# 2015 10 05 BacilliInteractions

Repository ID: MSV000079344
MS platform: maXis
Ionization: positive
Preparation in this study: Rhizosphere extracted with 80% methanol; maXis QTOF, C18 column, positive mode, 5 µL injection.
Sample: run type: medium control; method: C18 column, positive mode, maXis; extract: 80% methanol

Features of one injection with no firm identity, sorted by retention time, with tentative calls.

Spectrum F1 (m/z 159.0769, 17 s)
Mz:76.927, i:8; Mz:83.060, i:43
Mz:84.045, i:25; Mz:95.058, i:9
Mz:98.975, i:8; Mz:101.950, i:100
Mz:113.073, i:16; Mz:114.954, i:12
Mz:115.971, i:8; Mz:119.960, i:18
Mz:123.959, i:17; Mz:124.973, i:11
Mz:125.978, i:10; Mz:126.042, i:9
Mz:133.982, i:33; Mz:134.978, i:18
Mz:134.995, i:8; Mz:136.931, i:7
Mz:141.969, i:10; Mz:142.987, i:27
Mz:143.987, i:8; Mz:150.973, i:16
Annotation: Ion formula probably C6H11N2O3+. This scan alone may not settle the call. Much of the strong signal is not assigned to this ion.

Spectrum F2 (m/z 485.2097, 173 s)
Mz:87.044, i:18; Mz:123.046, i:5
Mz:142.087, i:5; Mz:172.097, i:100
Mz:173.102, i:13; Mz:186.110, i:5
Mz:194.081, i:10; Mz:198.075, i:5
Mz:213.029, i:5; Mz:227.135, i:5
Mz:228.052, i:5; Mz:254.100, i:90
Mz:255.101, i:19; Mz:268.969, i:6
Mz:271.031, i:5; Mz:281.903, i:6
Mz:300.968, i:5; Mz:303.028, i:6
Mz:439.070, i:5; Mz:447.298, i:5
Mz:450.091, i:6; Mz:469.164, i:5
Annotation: Ion formula probably C20H34N2NaO10+. Class: Carboxylic acids and derivatives.
Peaks:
254.100: C10H17NNaO5+
228.052: C9H10NO6+
194.081: C10H12NO3+
186.110: C7H17NNaO3+
172.097: C8H14NO3+
142.087: C7H12NO2+
87.044: C4H7O2+

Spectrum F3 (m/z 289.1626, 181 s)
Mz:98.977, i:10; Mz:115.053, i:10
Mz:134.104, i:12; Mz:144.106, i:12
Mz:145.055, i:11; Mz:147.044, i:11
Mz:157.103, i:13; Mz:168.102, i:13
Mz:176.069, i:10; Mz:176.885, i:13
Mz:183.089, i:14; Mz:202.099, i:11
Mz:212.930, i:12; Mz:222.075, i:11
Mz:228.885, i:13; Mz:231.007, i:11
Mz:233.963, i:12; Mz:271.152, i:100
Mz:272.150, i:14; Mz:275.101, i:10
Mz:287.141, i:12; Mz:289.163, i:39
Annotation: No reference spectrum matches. Formula candidates: C14H25O6+ 0.77. Top candidate: [M+H]+ of C14H24O6. Under C14H25O6+: fragment formulas: 271.152 C14H23O5+, 157.103 C12H13+, 147.044 C9H7O2+, 115.053 C9H7+. Losses from the precursor: H2O to 271.152.
